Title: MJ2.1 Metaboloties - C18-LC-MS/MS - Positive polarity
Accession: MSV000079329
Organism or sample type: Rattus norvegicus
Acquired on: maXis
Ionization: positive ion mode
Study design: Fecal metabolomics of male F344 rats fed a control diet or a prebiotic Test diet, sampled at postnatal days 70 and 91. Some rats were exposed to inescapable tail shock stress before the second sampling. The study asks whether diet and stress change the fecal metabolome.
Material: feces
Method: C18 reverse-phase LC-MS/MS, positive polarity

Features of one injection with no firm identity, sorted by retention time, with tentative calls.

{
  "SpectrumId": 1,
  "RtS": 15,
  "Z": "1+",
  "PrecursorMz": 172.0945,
  "ions": [[55.0547,2,"C4H7+"],[70.0654,21,"C4H8N+"],[72.0811,13,"C4H10N+"],[84.0446,5,"C4H6NO+ loss of C2H9NaO2"],[84.0809,11,"C5H10N+ loss of CH5NaO3"],[84.9598,4],[86.0965,3,"C5H12N+ loss of CH3NaO3"],[95.0604,4],[96.0683,3],[100.0757,18,"C5H10NO+ loss of CH5NaO2"],[109.0761,7],[113.0209,5,"C3H6NaO3+ loss of C3H9N"],[114.0550,3],[116.0706,34,"C5H10NO2+ loss of CH5NaO"],[125.0710,7],[126.0550,3],[127.0867,4],[128.0707,3],[129.1024,3],[130.0167,4],[130.0864,4,"C6H12NO2+ loss of H3NaO"],[137.0710,4],[147.1129,3],[148.0270,3],[153.1023,8],[155.0816,11],[155.1176,2],[172.0945,100,"precursor"]]
}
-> Best ion formula, uncertain: C6H15NNaO3+. This ion alone may not settle the call. Estimated probability 0.74.

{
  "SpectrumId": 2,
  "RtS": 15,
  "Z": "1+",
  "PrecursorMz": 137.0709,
  "ions": [[70.0654,1,"C4H8N+ loss of C3HNO"],[72.0811,1],[84.0810,1],[91.0542,1],[94.0400,1],[94.0651,7,"C6H8N+ loss of HNCO"],[96.0443,1,"C5H6NO+ loss of C2H3N"],[110.0351,1],[110.0601,2,"C6H8NO+ loss of HCN"],[119.0353,1],[137.0709,100,"precursor"]]
}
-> [M]+ of C7H9N2O; best candidate, uncertain: 1-Methylnicotinamide, C[n+]1cccc(C(N)=O)c1. Estimated probability 0.51.
Chance of each structure for C7H9N2O [M]+: 1-Methylnicotinamide, C[n+]1cccc(C(N)=O)c1 0.51 | something else 0.49

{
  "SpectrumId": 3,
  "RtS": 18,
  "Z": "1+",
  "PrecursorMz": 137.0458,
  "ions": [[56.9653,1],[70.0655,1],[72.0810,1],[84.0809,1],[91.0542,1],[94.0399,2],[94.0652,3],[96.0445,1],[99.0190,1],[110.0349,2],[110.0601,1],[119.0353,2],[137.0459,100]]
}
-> C5H5N4O+; most likely C5H4N4O as [M+H]+. No structure assigned.

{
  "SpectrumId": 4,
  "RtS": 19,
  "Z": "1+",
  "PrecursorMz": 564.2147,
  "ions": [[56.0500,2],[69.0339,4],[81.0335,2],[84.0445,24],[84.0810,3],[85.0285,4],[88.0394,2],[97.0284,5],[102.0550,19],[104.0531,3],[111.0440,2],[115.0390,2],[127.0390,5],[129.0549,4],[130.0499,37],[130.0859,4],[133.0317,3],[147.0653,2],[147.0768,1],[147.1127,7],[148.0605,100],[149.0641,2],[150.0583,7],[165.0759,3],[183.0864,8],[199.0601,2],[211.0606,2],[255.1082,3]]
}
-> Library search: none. No confident formula. Fragments with one fitting formula: 147.1127 C6H15N2O2+, 130.0499 C5H8NO3+, 102.0550 C4H8NO2+, 84.0445 C4H6NO+. Often a marker: 84.0445 (glutamate or glutamine fragment); isomers are possible.

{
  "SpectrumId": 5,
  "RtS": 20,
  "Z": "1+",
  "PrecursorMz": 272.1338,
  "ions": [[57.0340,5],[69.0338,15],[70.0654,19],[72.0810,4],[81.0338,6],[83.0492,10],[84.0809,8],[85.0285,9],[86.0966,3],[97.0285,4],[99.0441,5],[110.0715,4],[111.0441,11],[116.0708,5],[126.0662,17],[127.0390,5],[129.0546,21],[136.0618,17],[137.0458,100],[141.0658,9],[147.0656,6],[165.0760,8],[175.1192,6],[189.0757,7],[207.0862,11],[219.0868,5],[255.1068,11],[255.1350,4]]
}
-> C9H22NO8+; most likely C9H18O8 as [M+NH4]+. No structure assigned.

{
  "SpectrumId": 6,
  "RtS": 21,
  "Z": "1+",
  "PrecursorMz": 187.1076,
  "ions": [[55.0547,1],[60.0448,3],[69.0703,2],[70.0654,20,"C4H8N+"],[72.0810,6,"C4H10N+"],[82.0653,2],[84.0445,8,"C4H6NO+"],[84.0809,9,"C5H10N+"],[86.0964,5,"C5H12N+"],[96.0445,2],[98.0600,2],[105.0032,2],[116.0706,100,"C5H10NO2+ loss of C3H5NO"],[117.0741,2],[126.0549,10,"C6H8NO2+ loss of C2H7NO"],[128.0706,14,"C6H10NO2+ loss of C2H5NO"],[129.0742,2],[129.1023,3],[130.0862,4,"C6H12NO2+ loss of C2H3NO"],[138.0549,6,"C7H8NO2+ loss of CH7NO"],[141.1020,1],[142.0862,4],[144.0656,4],[147.1126,2],[168.1216,4],[169.0971,2],[175.1189,2],[187.1077,16,"precursor"]]
}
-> Likely Alanyl-proline, CC(N)C(=O)N1CCCC1C(=O)O or a close isomer (C8H14N2O3, [M+H]+). Class: Carboxylic acids and derivatives. Estimated probability 0.74.
Chance of each structure for C8H14N2O3 [M+H]+: Alanyl-proline, CC(N)C(=O)N1CCCC1C(=O)O 0.74 | something else 0.26

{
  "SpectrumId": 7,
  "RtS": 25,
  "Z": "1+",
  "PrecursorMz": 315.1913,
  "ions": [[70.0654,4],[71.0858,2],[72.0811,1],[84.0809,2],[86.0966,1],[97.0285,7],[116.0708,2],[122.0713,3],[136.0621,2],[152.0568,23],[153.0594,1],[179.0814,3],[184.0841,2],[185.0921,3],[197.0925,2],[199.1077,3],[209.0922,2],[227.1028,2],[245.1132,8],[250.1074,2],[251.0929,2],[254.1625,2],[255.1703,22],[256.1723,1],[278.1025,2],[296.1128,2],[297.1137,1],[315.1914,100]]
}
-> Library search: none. No confident formula. Losses from the precursor: C2H4O2 to 255.1703. Fragments with one fitting formula: 116.0708 C5H10NO2+, 86.0966 C5H12N+, 84.0809 C5H10N+, 72.0811 C4H10N+, 71.0858 C5H11+, 70.0654 C4H8N+. Often a marker: 70.0654 (proline immonium); isomers are possible.

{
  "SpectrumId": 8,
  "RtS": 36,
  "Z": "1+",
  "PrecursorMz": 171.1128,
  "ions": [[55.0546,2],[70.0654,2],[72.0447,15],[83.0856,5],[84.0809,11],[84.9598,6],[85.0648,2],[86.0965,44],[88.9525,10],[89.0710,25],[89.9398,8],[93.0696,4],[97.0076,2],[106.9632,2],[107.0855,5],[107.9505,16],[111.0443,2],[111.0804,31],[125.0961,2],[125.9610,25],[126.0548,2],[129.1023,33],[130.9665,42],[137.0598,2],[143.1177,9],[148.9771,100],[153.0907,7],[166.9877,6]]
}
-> C8H15N2O2+; most likely C8H14N2O2 as [M+H]+. No structure assigned.

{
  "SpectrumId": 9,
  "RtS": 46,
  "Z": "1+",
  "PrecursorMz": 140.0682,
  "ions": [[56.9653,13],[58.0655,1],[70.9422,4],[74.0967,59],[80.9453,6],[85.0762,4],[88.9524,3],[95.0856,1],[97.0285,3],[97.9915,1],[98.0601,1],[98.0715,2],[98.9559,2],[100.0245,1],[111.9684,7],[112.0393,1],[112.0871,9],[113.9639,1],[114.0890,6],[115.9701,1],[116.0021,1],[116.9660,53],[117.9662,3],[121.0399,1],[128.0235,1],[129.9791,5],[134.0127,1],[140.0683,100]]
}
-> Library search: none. No confident formula.

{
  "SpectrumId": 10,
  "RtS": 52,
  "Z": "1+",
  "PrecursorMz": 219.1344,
  "ions": [[56.9652,10],[60.0449,100,"C2H6NO+"],[69.0489,5],[72.0811,30,"C4H10N+"],[74.0603,36,"C3H8NO+"],[84.9791,5],[86.0966,96,"C5H12N+"],[95.9594,6],[118.0866,11,"C5H12NO2+"],[120.0809,33,"C8H10N+ loss of CH9NO4"],[131.9747,10],[132.1019,94,"C6H14NO2+ loss of C3H5NO2"],[140.9993,7],[172.9413,23],[173.1284,77,"C8H17N2O2+ loss of CH2O2"],[190.9536,31],[219.1344,28,"precursor"]]
}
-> Tentatively Serylleucine, CC(C)CC(NC(=O)C(N)CO)C(=O)O or a related isomer (C9H18N2O4, [M+H]+). Class: Carboxylic acids and derivatives. Estimated probability 0.62.
Chance of each structure for C9H18N2O4 [M+H]+: Serylleucine, CC(C)CC(NC(=O)C(N)CO)C(=O)O 0.62 | Ser-Ile, CCC(C)C(NC(=O)C(N)CO)C(=O)O 0.05 | something else 0.33

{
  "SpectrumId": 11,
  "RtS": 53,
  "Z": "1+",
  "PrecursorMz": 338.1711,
  "ions": [[70.0653,7,"C4H8N+"],[72.0811,76,"C4H10N+"],[75.8870,5],[84.0806,8,"C5H10N+"],[86.0966,9,"C5H12N+"],[116.0703,5,"C5H10NO2+"],[120.0810,77,"C8H10N+"],[127.0504,20,"C5H7N2O2+"],[129.1022,100,"C6H13N2O+"],[130.0655,9,"C9H8N+"],[132.0810,7,"C9H10N+"],[136.0759,37,"C8H10NO+"],[146.0601,18,"C9H8NO+"],[157.0974,22,"C7H13N2O2+"],[157.1339,6,"C8H17N2O+"],[165.0551,28,"C9H9O3+"],[166.0863,27,"C9H12NO2+"],[173.0552,5,"C6H9N2O4+"],[182.0812,41,"C9H12NO3+"],[188.0709,22,"C11H10NO2+"],[189.0749,5],[191.1167,6],[212.2414,5],[221.0809,5,"C12H13O4+"],[221.1288,5,"C12H17N2O2+"],[229.0968,19,"C13H13N2O2+"],[302.1007,8],[303.1025,8]]
}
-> Tentatively Val-Gly-Tyr, CC(C)C(N)C(=O)NCC(=O)NC(Cc1ccc(O)cc1)C(=O)O or a related isomer (C16H23N3O5, [M+H]+). Estimated probability 0.52.
Chance of each structure for C16H23N3O5 [M+H]+: Val-Gly-Tyr, CC(C)C(N)C(=O)NCC(=O)NC(Cc1ccc(O)cc1)C(=O)O 0.34 | Gly-Val-Tyr, CC(C)C(NC(=O)CN)C(=O)NC(Cc1ccc(O)cc1)C(=O)O 0.08 | something else 0.58

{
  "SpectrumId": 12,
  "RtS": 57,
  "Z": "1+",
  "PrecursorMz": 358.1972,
  "ions": [[70.0655,34,"C4H8N+"],[84.0811,8,"C5H10N+"],[86.0966,100,"C5H12N+"],[100.9247,7],[102.0553,6,"C4H8NO2+"],[113.0736,5],[116.0704,65,"C5H10NO2+"],[129.1022,12,"C6H13N2O+"],[181.0974,7,"C9H13N2O2+"],[215.1391,39,"C10H19N2O3+"],[227.1030,8,"C10H15N2O4+"],[243.1351,12,"C11H19N2O4+"],[328.8292,7],[358.1961,8,"precursor"]]
}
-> Tentatively Ile-Glu-Pro, CCC(C)C(N)C(=O)NC(CCC(=O)O)C(=O)N1CCCC1C(=O)O or a related isomer (C16H27N3O6, [M+H]+). Class: Carboxylic acids and derivatives. Estimated probability 0.52.
Chance of each structure for C16H27N3O6 [M+H]+: Ile-Glu-Pro, CCC(C)C(N)C(=O)NC(CCC(=O)O)C(=O)N1CCCC1C(=O)O 0.26 | Leu-Glu-Pro, CC(C)CC(N)C(=O)NC(CCC(=O)O)C(=O)N1CCCC1C(=O)O 0.08 | something else 0.66

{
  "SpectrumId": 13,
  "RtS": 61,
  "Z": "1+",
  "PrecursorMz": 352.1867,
  "ions": [[55.9313,5],[72.0811,85,"C4H10N+"],[74.0113,6],[84.0808,16,"C5H10N+"],[86.0968,26,"C5H12N+"],[87.0355,6],[120.0808,73,"C8H10N+"],[129.1033,8,"C6H13N2O+"],[130.0875,6],[136.0761,41,"C8H10NO+"],[143.1181,100,"C7H15N2O+"],[171.1130,26,"C8H15N2O2+"],[177.1032,8,"C10H13N2O+"],[182.0814,14,"C9H12NO3+"]]
}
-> Tentatively Ala-Val-Tyr, CC(N)C(=O)NC(C(=O)NC(Cc1ccc(O)cc1)C(=O)O)C(C)C or a related isomer (C17H25N3O5, [M+H]+). Estimated probability 0.50.

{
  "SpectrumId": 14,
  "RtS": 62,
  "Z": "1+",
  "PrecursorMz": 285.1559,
  "ions": [[70.0655,19,"C4H8N+"],[86.0966,9,"C5H12N+"],[116.0709,7,"C5H10NO2+"],[155.0822,5,"C7H11N2O2+"],[285.1552,100,"precursor"]]
}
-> Best ion formula, uncertain: C12H21N4O4+. A better scan would help confirm this. Estimated probability 0.74.

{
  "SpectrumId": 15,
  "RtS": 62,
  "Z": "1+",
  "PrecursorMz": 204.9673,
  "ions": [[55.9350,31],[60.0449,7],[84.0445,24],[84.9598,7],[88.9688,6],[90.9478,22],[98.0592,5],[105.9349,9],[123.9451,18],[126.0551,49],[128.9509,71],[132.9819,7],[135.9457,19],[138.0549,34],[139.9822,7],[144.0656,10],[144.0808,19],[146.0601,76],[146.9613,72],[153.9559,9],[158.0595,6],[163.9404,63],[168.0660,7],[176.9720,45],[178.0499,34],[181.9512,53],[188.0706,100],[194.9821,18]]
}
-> Reads as inorganic or metal-containing ion. Estimated probability 0.80.

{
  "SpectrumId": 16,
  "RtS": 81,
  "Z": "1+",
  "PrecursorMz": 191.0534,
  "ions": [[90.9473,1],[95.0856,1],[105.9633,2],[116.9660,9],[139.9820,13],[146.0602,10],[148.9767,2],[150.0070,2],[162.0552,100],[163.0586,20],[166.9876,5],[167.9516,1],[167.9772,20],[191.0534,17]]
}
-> [M+H]+ of C10H7NO3, probably Kynurenic acid, O=C(O)c1cc(=O)c2ccccc2[nH]1. Class: Quinolines and derivatives. The selected precursor is its M+1 isotope peak. Estimated probability 0.71.

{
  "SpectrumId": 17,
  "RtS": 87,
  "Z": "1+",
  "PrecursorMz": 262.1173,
  "ions": [[56.0500,9,"C3H6N+"],[61.0110,5],[70.0652,6,"C4H8N+"],[84.0809,25,"C5H10N+"],[84.9597,4],[85.0396,9,"C3H5N2O+"],[86.0966,24,"C5H12N+"],[104.0528,40],[120.0802,4,"C8H10N+"],[125.0473,7],[129.1019,5],[130.0651,9,"C9H8N+"],[130.0864,94,"C6H12NO2+"],[132.0808,22,"C9H10N+"],[146.0597,18,"C9H8NO+"],[149.0964,5,"C10H13O+"],[188.0709,100,"C11H10NO2+ loss of C2H6N2O"],[205.0975,31,"C11H13N2O2+ loss of C2H3NO"],[216.1132,25,"C12H14N3O+ loss of CH2O2"],[262.1178,8,"precursor"]]
}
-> Likely Glycyl-tryptophan, NCC(=O)NC(Cc1c[nH]c2ccccc12)C(=O)O or a close isomer (C13H15N3O3, [M+H]+). Estimated probability 0.70.
Chance of each structure for C13H15N3O3 [M+H]+: Glycyl-tryptophan, NCC(=O)NC(Cc1c[nH]c2ccccc12)C(=O)O 0.70 | something else 0.30

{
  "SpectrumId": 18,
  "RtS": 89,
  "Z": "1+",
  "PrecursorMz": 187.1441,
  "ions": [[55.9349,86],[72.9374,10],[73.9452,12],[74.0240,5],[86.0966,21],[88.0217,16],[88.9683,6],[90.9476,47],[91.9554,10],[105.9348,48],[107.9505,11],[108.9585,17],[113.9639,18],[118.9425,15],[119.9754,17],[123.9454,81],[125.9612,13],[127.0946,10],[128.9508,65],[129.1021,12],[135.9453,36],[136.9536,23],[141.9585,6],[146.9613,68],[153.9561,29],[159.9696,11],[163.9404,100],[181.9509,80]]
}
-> Reads as inorganic or metal-containing ion. Estimated probability 0.80.

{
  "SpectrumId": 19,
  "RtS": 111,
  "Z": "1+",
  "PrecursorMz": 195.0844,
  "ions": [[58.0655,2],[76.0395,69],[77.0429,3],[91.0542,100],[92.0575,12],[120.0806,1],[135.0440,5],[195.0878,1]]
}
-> [M+H]+ of C10H11NO3, probably Phenylacetylglycine, O=C(O)CNC(=O)Cc1ccccc1. Class: Carboxylic acids and derivatives. The selected precursor is its M+1 isotope peak. Estimated probability 0.86.
